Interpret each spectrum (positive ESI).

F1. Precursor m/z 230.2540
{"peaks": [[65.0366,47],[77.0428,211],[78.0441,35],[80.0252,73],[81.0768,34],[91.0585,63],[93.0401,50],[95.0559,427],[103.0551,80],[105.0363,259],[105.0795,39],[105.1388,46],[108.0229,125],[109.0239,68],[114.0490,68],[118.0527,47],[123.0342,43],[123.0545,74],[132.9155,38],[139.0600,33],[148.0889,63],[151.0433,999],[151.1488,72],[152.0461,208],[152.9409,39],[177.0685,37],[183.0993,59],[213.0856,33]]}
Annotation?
No confident formula. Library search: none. Observed at 266 s.

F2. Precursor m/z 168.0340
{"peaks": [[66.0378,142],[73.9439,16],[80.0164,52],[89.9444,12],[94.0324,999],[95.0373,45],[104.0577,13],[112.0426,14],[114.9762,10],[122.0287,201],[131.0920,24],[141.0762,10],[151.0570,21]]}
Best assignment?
Mass differences fit CH2O2 to 122.0287, C2H2O3 to 94.0324. Ranked ion formulas (unconfirmed): C4H10NO4S+ 0.68. The first would be C4H9NO4S as [M+H]+. Under C4H10NO4S+: peaks explained: 122.0287 C3H8NO2S+, 94.0324 C2H8NOS+, 80.0164 CH6NOS+. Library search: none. Observed at 223 s.

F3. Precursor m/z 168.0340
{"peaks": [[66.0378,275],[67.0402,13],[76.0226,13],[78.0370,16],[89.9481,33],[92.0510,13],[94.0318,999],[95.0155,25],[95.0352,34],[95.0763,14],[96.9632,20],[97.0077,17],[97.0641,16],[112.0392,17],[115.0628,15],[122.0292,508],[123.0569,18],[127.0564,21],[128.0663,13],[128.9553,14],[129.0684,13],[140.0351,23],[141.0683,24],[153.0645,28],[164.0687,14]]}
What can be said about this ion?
Mass differences fit CH2O2 to 122.0292, C2H2O3 to 94.0318. No confident formula. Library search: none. Observed at 222 s.

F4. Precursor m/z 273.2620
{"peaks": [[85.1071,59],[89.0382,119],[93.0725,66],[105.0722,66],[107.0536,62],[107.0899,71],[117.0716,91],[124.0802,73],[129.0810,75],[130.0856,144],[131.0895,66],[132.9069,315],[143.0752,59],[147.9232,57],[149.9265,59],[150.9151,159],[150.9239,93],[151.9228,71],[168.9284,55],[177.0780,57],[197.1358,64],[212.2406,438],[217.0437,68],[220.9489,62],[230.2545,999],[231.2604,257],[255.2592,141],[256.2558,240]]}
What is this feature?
Mass differences fit HNCO to 230.2545. No confident formula. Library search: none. Observed at 265 s.

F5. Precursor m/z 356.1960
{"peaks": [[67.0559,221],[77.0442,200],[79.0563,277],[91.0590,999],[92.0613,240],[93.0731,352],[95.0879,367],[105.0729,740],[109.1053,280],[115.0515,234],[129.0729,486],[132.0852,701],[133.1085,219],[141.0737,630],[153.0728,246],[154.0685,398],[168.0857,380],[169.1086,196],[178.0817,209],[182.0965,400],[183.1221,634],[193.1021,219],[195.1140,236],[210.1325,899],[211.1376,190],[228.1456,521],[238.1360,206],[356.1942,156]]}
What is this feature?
No confident formula. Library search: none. Observed at 242 s.

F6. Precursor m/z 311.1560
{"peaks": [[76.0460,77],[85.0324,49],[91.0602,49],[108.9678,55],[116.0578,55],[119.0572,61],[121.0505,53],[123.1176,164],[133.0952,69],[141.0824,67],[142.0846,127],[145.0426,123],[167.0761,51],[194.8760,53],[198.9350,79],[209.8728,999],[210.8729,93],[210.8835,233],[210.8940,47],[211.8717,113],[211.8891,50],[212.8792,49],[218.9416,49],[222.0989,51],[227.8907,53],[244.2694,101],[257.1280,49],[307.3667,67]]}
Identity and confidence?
No confident formula. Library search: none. Observed at 274 s.

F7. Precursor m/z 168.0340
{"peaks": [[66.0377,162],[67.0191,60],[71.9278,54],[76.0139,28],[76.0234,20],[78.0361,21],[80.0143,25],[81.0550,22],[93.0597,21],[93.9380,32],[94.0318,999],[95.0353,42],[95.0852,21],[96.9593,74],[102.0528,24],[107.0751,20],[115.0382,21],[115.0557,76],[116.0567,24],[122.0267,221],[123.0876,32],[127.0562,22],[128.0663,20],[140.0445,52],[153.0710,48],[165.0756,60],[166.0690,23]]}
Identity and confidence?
Mass differences fit C2H2O3 to 94.0318. No confident formula. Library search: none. Observed at 238 s.

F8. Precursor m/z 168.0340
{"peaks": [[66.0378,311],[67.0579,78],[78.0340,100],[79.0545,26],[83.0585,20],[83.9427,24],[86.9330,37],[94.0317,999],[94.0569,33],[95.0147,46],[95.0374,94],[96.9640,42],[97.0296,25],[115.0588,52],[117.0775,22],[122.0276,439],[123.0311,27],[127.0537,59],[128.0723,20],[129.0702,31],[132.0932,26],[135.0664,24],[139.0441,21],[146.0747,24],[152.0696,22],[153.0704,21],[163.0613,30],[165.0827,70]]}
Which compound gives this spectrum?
Mass differences fit CH2O2 to 122.0276. Low-mass fragments fit 78.0340 C5H4N+. No confident formula. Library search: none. Observed at 236 s.

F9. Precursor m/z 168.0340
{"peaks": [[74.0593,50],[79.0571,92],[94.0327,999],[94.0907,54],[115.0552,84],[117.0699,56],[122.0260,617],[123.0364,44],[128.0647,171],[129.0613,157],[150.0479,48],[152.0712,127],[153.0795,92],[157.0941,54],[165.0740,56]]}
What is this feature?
Mass differences fit C2H2O3 to 94.0327. No confident formula. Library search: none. Observed at 229 s.

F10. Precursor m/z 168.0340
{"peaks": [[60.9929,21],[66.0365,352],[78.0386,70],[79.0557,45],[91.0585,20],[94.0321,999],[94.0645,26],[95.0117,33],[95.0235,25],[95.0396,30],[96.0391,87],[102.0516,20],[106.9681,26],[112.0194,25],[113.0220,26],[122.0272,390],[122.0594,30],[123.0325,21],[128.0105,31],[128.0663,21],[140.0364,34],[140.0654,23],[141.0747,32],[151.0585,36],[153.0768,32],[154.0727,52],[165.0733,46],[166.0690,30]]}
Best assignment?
Mass differences fit CH2O2 to 122.0272, C2H2O3 to 94.0321. No confident formula. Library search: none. Observed at 238 s.

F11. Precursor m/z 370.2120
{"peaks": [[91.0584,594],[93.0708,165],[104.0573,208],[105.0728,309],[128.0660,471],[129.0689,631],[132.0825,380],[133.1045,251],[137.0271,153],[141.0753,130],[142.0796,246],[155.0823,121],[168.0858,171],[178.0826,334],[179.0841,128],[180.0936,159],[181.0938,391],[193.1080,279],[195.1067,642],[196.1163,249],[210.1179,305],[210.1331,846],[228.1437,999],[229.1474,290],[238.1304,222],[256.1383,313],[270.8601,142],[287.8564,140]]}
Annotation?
Low-mass fragments fit 93.0708 C7H9+. No confident formula. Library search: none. Observed at 288 s.

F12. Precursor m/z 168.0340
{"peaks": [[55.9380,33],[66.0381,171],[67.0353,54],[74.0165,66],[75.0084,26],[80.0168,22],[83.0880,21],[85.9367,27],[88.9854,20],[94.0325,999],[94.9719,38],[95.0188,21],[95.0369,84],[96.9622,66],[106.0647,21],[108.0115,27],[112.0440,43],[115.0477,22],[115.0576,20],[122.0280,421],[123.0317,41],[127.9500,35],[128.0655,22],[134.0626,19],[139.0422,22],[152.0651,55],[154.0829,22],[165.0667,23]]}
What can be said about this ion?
Mass differences fit CH2O2 to 122.0280, C2H2O3 to 94.0325. Ranked ion formulas (unconfirmed): C4H10NO4S+ 0.72. The first would be C4H9NO4S as [M+H]+. Under C4H10NO4S+: main product ions: 122.0280 C3H8NO2S+, 94.0325 C2H8NOS+. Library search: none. Observed at 230 s.

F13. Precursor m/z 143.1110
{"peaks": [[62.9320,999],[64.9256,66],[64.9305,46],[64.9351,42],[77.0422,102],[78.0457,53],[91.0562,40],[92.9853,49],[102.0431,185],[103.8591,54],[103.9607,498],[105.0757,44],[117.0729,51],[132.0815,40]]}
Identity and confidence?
Likely inorganic or metal-containing ion. (p = 0.80). Observed at 285 s.

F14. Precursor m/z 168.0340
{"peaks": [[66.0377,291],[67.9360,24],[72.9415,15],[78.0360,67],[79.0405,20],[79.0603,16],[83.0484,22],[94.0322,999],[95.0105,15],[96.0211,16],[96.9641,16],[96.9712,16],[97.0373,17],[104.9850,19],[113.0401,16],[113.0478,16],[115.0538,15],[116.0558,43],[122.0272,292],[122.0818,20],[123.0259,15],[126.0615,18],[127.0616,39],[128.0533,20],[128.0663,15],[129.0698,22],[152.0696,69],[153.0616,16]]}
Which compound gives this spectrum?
Mass differences fit CH2O2 to 122.0272, C2H2O3 to 94.0322. Ranked ion formulas (unconfirmed): C4H10NO4S+ 0.40. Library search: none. Observed at 236 s.

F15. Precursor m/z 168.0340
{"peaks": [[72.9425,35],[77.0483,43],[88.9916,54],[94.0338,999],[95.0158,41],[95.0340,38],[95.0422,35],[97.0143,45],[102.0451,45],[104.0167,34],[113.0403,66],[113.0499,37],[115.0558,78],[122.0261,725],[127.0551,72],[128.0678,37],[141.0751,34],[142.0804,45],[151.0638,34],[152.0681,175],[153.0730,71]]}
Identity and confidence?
Mass differences fit C2H2O3 to 94.0338. No confident formula. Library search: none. Observed at 228 s.

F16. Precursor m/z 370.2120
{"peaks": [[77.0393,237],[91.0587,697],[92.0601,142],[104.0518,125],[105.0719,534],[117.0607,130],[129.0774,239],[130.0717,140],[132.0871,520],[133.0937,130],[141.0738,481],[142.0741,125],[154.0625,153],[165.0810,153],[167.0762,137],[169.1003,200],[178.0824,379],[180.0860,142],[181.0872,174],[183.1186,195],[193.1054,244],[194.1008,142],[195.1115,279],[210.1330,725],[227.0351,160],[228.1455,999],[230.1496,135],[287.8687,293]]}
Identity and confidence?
Low-mass fragments fit 77.0393 C6H5+. No confident formula. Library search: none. Observed at 288 s.

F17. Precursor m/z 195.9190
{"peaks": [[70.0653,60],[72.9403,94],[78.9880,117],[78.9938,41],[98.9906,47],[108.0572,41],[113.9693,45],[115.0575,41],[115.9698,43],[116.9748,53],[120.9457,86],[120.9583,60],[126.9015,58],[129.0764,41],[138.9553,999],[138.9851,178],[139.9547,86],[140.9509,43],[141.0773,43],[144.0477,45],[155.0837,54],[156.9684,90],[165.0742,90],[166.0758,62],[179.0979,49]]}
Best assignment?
Likely inorganic or metal-containing ion. (p = 0.65). Observed at 250 s.

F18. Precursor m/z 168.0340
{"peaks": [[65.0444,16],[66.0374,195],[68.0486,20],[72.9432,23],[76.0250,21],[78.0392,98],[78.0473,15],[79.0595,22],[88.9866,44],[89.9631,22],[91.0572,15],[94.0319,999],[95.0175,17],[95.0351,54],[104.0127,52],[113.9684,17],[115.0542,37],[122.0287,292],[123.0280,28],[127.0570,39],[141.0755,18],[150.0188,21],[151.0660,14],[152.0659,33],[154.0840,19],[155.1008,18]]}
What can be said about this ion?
Mass differences fit CH2O2 to 122.0287, C2H2O3 to 94.0319. No confident formula. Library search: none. Observed at 231 s.

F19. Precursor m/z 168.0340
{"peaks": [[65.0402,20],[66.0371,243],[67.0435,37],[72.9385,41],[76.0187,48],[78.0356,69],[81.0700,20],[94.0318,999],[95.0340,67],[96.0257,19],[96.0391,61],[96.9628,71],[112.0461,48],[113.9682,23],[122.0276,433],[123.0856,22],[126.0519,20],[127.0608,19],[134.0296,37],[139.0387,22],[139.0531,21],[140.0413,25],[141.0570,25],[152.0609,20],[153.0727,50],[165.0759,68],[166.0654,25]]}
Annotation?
Mass differences fit CH2O2 to 122.0276, C2H2O3 to 94.0318. No confident formula. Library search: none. Observed at 235 s.

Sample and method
Source: Bacillus velezensis and Rhizoctonia solani
Mass spectrometer: Xevo G2 Q-Tof
Preparation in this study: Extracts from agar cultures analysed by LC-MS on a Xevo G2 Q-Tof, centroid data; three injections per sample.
This injection: treatment: co-culture with R. solani; setting: interaction zone
Dataset: Cocultivos B. velezensis contra patogenos B. glumae, G. graminis y R. solani
MassIVE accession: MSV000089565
